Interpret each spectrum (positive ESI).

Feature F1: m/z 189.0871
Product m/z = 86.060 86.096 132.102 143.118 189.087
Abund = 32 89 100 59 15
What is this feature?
Likely formula C7H12N2O4 ([M+H]+, ion C7H13N2O4+). Some main peaks are unassigned, so the spectrum may be mixed. The spectrum may be mixed. Eluted at 2.7 min. Collision energy 30.

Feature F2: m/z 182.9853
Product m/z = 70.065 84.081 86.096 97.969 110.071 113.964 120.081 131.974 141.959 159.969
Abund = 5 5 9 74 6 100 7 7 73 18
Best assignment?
Reads as inorganic or metal-containing ion. Confidence 0.80. Eluted at 2.7 min. Collision energy 30.

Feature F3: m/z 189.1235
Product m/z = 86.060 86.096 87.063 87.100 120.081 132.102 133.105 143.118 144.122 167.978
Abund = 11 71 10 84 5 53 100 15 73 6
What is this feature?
Likely formula C8H16N2O3 ([M+H]+, ion C8H17N2O3+). Some main peaks are unassigned, so the spectrum may be mixed. Eluted at 2.7 min. Collision energy 30.

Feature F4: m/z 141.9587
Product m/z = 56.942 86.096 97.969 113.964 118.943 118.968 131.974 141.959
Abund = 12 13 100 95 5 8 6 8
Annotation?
Reads as inorganic or metal-containing ion. Confidence 0.80. Eluted at 2.7 min. Collision energy 30.

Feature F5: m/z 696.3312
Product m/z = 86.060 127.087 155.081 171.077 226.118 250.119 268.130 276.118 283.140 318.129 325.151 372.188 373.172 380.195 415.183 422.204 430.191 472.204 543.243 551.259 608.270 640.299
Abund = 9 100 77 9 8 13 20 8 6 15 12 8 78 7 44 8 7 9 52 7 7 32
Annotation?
Likely formula C29H45N9O11 ([M+H]+, ion C29H46N9O11+). A better scan would help confirm this. Confidence 0.79. Eluted at 2.8 min. Collision energy 30.
Peaks:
  86.060: C4H8NO+
  127.087: C6H11N2O+
  155.081: C7H11N2O2+
  171.077: C7H11N2O3+
  226.118: C10H16N3O3+
  250.119: C12H16N3O3+
  276.118: C10H18N3O6+
  283.140: C12H19N4O4+
  318.129: C12H20N3O7+
  372.188: C15H26N5O6+
  373.172: C15H25N4O7+
Possible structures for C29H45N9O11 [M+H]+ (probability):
  0.15 CC(NC(=O)CNC(=O)C(CCC(N)=O)NC(=O)C1CCCN1C(=O)CNC(=O)C1CC(O)CN1C(=O)C1CCCN1C(=O)CN)C(=O)O (in silico)
  0.85 none of these

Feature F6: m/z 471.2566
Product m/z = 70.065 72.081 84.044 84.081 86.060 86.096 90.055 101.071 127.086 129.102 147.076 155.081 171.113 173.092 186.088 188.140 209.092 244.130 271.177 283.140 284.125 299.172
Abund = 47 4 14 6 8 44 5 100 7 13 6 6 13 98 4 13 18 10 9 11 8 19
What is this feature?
Likely formula C20H34N6O7 ([M+H]+, ion C20H35N6O7+). Class: Polypeptides. A better scan would help confirm this. Confidence 0.87. Eluted at 2.8 min. Collision energy 30.
Peaks:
  70.065: C4H8N+
  72.081: C4H10N+
  84.044: C4H6NO+
  84.081: C5H10N+
  86.060: C4H8NO+
  86.096: C5H12N+
  90.055: C3H8NO2+
  101.071: C4H9N2O+
  127.086: C6H11N2O+
  129.102: C6H13N2O+
  147.076: C5H11N2O3+
  155.081: C7H11N2O2+
  171.113: C8H15N2O2+
  173.092: C7H13N2O3+
  186.088: C7H12N3O3+
  188.140: C8H18N3O2+
  209.092: C10H13N2O3+
  244.130: C10H18N3O4+
  271.177: C12H23N4O3+
  283.140: C12H19N4O4+ (C8H16N2O3 lost)
  284.125: C12H18N3O5+ (C8H17N3O2 lost)
  299.172: C13H23N4O4+ (C7H12N2O3 lost)

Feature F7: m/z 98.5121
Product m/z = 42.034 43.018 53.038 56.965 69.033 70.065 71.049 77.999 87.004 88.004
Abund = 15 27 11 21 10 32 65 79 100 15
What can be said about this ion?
Formula: undetermined. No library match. Eluted at 2.8 min. Collision energy 30.

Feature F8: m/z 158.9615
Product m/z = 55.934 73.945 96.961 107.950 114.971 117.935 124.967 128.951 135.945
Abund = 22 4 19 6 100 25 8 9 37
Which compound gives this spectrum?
Reads as inorganic or metal-containing ion. Confidence 0.80. Eluted at 2.8 min. Collision energy 30.

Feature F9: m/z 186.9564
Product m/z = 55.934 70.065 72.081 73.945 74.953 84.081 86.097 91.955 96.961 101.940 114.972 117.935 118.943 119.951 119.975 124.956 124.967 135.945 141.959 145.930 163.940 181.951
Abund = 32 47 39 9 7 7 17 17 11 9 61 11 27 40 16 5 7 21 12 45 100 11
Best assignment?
Reads as inorganic or metal-containing ion. Confidence 0.80. Eluted at 2.8 min. Collision energy 30.

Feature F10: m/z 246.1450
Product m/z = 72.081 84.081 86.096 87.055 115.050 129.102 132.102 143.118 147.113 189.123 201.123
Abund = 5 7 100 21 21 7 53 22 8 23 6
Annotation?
[M+H]+ of C10H19N3O4; a weak lead is Gly-Gly-Leu, CC(C)CC(NC(=O)CNC(=O)CN)C(=O)O or something close to it. Class: Carboxylic acids and derivatives. Confidence 0.60. Eluted at 2.8 min. Collision energy 30.
Peaks:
  72.081: C4H10N+ (C6H10N2O4 lost)
  84.081: C5H10N+ (C5H10N2O4 lost)
  86.096: C5H12N+ (C5H8N2O4 lost)
  87.055: C3H7N2O+ (C7H13NO3 lost)
  115.050: C4H7N2O2+ (C6H13NO2 lost)
  129.102: C6H13N2O+ (C4H7NO3 lost)
  132.102: C6H14NO2+ (C4H6N2O2 lost)
  143.118: C7H15N2O+ (C3H5NO3 lost)
  147.113: C6H15N2O2+ (C4H5NO2 lost)
  189.123: C8H17N2O3+ (C2H3NO lost)
  201.123: C9H17N2O3+ (CH3NO lost)
Possible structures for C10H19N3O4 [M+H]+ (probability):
  0.60 Gly-Gly-Leu, CC(C)CC(NC(=O)CNC(=O)CN)C(=O)O
  0.04 Gly-Gly-Ile, CCC(C)C(NC(=O)CNC(=O)CN)C(=O)O
  0.36 none of these

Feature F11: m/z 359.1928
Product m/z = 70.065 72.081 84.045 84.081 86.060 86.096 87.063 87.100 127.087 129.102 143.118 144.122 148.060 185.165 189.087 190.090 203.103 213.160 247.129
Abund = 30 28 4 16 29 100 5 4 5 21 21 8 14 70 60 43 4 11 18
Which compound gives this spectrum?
Likely formula C15H26N4O6 ([M+H]+, ion C15H27N4O6+). Class: Carboxylic acids and derivatives. A better scan would help confirm this. Confidence 0.93. Eluted at 2.9 min. Collision energy 30.
Peaks:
  70.065: C4H8N+
  72.081: C4H10N+
  84.045: C4H6NO+
  84.081: C5H10N+
  86.060: C4H8NO+
  86.096: C5H12N+
  127.087: C6H11N2O+
  129.102: C6H13N2O+
  143.118: C7H15N2O+
  148.060: C5H10NO4+
  185.165: C10H21N2O+ (C5H6N2O5 lost)
  189.087: C7H13N2O4+ (C8H14N2O2 lost)
  203.103: C8H15N2O4+ (C7H12N2O2 lost)
  213.160: C11H21N2O2+ (C4H6N2O4 lost)
  247.129: C10H19N2O5+ (C5H8N2O lost)
Possible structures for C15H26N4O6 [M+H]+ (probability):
  0.09 CC(C)CC(NC(=O)CN)C(=O)N1CC(O)CC1C(=O)NCC(=O)O (in silico)
  0.04 CCC(C)C(NC(=O)CN)C(=O)N1CC(O)CC1C(=O)NCC(=O)O (in silico)
  0.87 none of these

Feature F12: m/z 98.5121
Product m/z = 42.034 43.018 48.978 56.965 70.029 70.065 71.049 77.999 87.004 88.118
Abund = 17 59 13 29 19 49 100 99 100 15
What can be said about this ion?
Formula: undetermined. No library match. Eluted at 2.9 min. Collision energy 30.

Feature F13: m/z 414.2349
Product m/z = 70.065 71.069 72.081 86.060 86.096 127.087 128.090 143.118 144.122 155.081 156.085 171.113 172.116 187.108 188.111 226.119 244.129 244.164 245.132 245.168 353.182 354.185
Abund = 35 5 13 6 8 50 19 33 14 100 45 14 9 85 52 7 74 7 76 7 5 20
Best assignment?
[M+H]+ of C18H31N5O6; a weak lead is CC(N)C(=O)NC(C(=O)NCC(=O)N1CCCC1C(=O)NC(C)C(=O)O)C(C)C or something close to it. Class: Polypeptides. Confidence 0.50. Eluted at 2.9 min. Collision energy 30.
Peaks:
  70.065: C4H8N+
  72.081: C4H10N+
  86.060: C4H8NO+
  86.096: C5H12N+
  127.087: C6H11N2O+
  143.118: C7H15N2O+
  155.081: C7H11N2O2+
  171.113: C8H15N2O2+
  187.108: C8H15N2O3+
  226.119: C10H16N3O3+ (C8H16N2O3 lost)
  244.129: C10H18N3O4+ (C8H14N2O2 lost)
  353.182: C16H25N4O5+ (C2H7NO lost)
Possible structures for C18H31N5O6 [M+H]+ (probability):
  0.28 CC(N)C(=O)NC(C(=O)NCC(=O)N1CCCC1C(=O)NC(C)C(=O)O)C(C)C
  0.72 none of these

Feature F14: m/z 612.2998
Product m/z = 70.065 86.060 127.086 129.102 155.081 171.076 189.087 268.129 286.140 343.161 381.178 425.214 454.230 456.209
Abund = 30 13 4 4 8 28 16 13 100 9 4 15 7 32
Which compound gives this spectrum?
Likely formula C26H41N7O10 ([M+H]+, ion C26H42N7O10+). A better scan would help confirm this. Confidence 0.77. Eluted at 3.0 min. Collision energy 30.
Peaks:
  70.065: C4H8N+
  86.060: C4H8NO+
  127.086: C6H11N2O+
  129.102: C6H13N2O+
  155.081: C7H11N2O2+
  171.076: C7H11N2O3+
  189.087: C7H13N2O4+
  268.129: C12H18N3O4+
  286.140: C12H20N3O5+
  343.161: C14H23N4O6+
  381.178: C17H25N4O6+
  425.214: C18H29N6O6+ (C8H13NO4 lost)
  454.230: C20H32N5O7+ (C6H10N2O3 lost)
  456.209: C19H30N5O8+ (C7H12N2O2 lost)

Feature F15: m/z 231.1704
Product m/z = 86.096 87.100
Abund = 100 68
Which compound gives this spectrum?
[M+H]+ of C11H22N2O3; a weak lead is H-Ile-Val-OH, CCC(C)C(N)C(=O)NC(C(=O)O)C(C)C or something close to it. Class: Carboxylic acids and derivatives. Confidence 0.50. Eluted at 3.0 min. Collision energy 30.
Peaks:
  86.096: C5H12N+ (C6H11NO3 lost)
Possible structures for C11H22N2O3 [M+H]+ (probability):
  0.10 H-Ile-Val-OH, CCC(C)C(N)C(=O)NC(C(=O)O)C(C)C
  0.90 none of these

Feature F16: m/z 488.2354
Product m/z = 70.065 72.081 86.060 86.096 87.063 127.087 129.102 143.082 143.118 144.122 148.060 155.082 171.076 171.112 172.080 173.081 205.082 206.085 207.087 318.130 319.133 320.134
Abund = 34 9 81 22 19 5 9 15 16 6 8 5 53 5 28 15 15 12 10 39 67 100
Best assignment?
Tentative composition C20H34N5O9+. Confidence 0.76. Eluted at 3.1 min. Collision energy 30.
Peaks:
  70.065: C4H8N+
  72.081: C4H10N+
  86.060: C4H8NO+
  86.096: C5H12N+
  127.087: C6H11N2O+
  129.102: C6H13N2O+
  143.082: C6H11N2O2+
  143.118: C7H15N2O+
  148.060: C5H10NO4+
  155.082: C7H11N2O2+
  171.076: C7H11N2O3+
  171.112: C8H15N2O2+
  205.082: C7H13N2O5+
  206.085: C14H10N2+•
  318.130: C12H20N3O7+ (C8H14N2O2 lost)
  320.134: C13H22NO8+ (C7H12N4O lost)
Possible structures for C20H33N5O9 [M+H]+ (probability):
  0.25 CC(C)CC(NC(=O)CN)C(=O)N1CC(O)CC1C(=O)NCC(=O)NC(CCC(=O)O)C(=O)O
  0.03 CCC(C)C(NC(=O)CN)C(=O)N1CC(O)CC1C(=O)NCC(=O)NC(CCC(=O)O)C(=O)O (in silico)
  0.72 none of these

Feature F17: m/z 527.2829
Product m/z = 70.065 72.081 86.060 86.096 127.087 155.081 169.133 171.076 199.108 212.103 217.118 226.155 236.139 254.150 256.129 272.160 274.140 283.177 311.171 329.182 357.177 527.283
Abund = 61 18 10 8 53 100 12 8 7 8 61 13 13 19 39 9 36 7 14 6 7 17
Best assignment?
Tentative composition C23H39N6O8+. Confidence 0.56. Eluted at 3.1 min. Collision energy 30.
Peaks:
  70.065: C4H8N+
  72.081: C4H10N+
  86.060: C4H8NO+
  86.096: C5H12N+
  127.087: C6H11N2O+
  155.081: C7H11N2O2+
  169.133: C9H17N2O+
  171.076: C7H11N2O3+
  199.108: C9H15N2O3+
  212.103: C9H14N3O3+
  217.118: C9H17N2O4+
  226.155: C11H20N3O2+
  236.139: C12H18N3O2+
  254.150: C12H20N3O3+
  256.129: C11H18N3O4+
  272.160: C12H22N3O4+
  274.140: C11H20N3O5+
  283.177: C13H23N4O3+
  311.171: C14H23N4O4+
  329.182: C14H25N4O5+ (C9H14N2O3 lost)
  357.177: C15H25N4O6+ (C8H14N2O2 lost)
  527.283: C23H39N6O8+ precursor

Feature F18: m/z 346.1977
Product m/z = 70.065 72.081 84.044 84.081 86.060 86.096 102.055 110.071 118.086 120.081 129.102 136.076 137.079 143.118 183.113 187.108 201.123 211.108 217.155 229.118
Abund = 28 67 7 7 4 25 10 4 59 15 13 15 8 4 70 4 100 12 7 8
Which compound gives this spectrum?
[M+H]+ of C15H27N3O6; a weak lead is Glu-Val-Val, CC(C)C(NC(=O)C(NC(=O)C(N)CCC(=O)O)C(C)C)C(=O)O or something close to it. Class: Polypeptides. Confidence 0.58. Eluted at 3.1 min. Collision energy 30.
Peaks:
  70.065: C4H8N+
  72.081: C4H10N+
  84.044: C4H6NO+
  84.081: C5H10N+
  86.060: C4H8NO+
  86.096: C5H12N+
  102.055: C4H8NO2+
  110.071: C5H8N3+
  118.086: C5H12NO2+
  120.081: C8H10N+
  129.102: C6H13N2O+
  136.076: C8H10NO+
  143.118: C7H15N2O+
  183.113: C9H15N2O2+ (C6H13NO4 lost)
  187.108: C8H15N2O3+ (C7H13NO3 lost)
  201.123: C9H17N2O3+ (C6H11NO3 lost)
  211.108: C10H15N2O3+ (C5H13NO3 lost)
  217.155: C10H21N2O3+ (C5H7NO3 lost)
  229.118: C10H17N2O4+ (C5H11NO2 lost)
Possible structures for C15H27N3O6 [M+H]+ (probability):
  0.58 Glu-Val-Val, CC(C)C(NC(=O)C(NC(=O)C(N)CCC(=O)O)C(C)C)C(=O)O
  0.42 none of these

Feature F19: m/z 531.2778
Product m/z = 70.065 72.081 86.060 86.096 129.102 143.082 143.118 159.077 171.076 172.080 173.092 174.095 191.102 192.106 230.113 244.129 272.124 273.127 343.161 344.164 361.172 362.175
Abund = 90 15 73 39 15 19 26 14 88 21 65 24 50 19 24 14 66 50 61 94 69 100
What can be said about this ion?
Likely formula C22H38N6O9 ([M+H]+, ion C22H39N6O9+). Class: Carboxylic acids and derivatives. A better scan would help confirm this. Confidence 0.91. Eluted at 3.1 min. Collision energy 30.
Peaks:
  70.065: C4H8N+
  72.081: C4H10N+
  86.060: C4H8NO+
  86.096: C5H12N+
  129.102: C6H13N2O+
  143.082: C6H11N2O2+
  143.118: C7H15N2O+
  159.077: C6H11N2O3+
  171.076: C7H11N2O3+
  173.092: C7H13N2O3+
  191.102: C7H15N2O4+
  230.113: C9H16N3O4+
  244.129: C10H18N3O4+
  272.124: C11H18N3O5+
  343.161: C14H23N4O6+ (C8H16N2O3 lost)
  361.172: C14H25N4O7+ (C8H14N2O2 lost)

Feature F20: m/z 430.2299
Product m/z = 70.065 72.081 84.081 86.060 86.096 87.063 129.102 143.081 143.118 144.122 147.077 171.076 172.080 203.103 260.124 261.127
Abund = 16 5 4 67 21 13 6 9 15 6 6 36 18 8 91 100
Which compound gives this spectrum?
Likely formula C18H31N5O7 ([M+H]+, ion C18H32N5O7+). Confidence 0.94. Eluted at 3.1 min. Collision energy 30.
Peaks:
  70.065: C4H8N+
  72.081: C4H10N+
  84.081: C5H10N+
  86.060: C4H8NO+
  86.096: C5H12N+
  129.102: C6H13N2O+
  143.081: C6H11N2O2+
  143.118: C7H15N2O+
  147.077: C5H11N2O3+
  171.076: C7H11N2O3+
  203.103: C8H15N2O4+
  260.124: C10H18N3O5+ (C8H14N2O2 lost)

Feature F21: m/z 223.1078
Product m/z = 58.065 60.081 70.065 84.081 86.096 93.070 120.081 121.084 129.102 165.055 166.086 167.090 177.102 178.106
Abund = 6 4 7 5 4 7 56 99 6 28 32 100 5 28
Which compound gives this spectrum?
Composition C11H15N2O3+; not identified further. Some main peaks are unassigned, so the spectrum may be mixed. Eluted at 3.1 min. Collision energy 30.

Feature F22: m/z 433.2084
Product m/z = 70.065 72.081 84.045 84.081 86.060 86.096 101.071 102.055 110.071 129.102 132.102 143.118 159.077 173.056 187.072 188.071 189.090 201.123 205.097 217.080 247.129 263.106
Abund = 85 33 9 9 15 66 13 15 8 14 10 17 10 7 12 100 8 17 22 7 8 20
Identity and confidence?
[M+H]+ of C21H28N4O6; a weak lead is CCC(C)C(N)C(=O)NC(CC(=O)O)C(=O)NC(Cc1c[nH]c2ccccc12)C(=O)O or something close to it. Confidence 0.51. Eluted at 3.2 min. Collision energy 30.
Peaks:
  70.065: C4H8N+
  72.081: C4H10N+
  84.045: C4H6NO+
  84.081: C5H10N+
  86.060: C4H8NO+
  86.096: C5H12N+
  101.071: C4H9N2O+
  102.055: C4H8NO2+
  110.071: C5H8N3+
  129.102: C6H13N2O+
  132.102: C6H14NO2+
  143.118: C7H15N2O+
  159.077: C6H11N2O3+
  173.056: C6H9N2O4+
  187.072: C7H11N2O4+
  188.071: C11H10NO2+
  189.090: C12H13O2+
  201.123: C9H17N2O3+
  205.097: C11H13N2O2+
  247.129: C10H19N2O5+ (C11H10N2O lost)
  263.106: C18H15O2+ (C3H14N4O4 lost)

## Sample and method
Organism: Lacticaseibacillus casei
Acquired on: Thermo Orbitrap Exploris 120
Treatment: hydrogen peroxide oxidative stress
Method: positive ion mode, reversed phase
Dose: 1.5 mM
Genotype: wild type
Medium: MRS
Material: bacterial cells
Time: 2 hours
Title: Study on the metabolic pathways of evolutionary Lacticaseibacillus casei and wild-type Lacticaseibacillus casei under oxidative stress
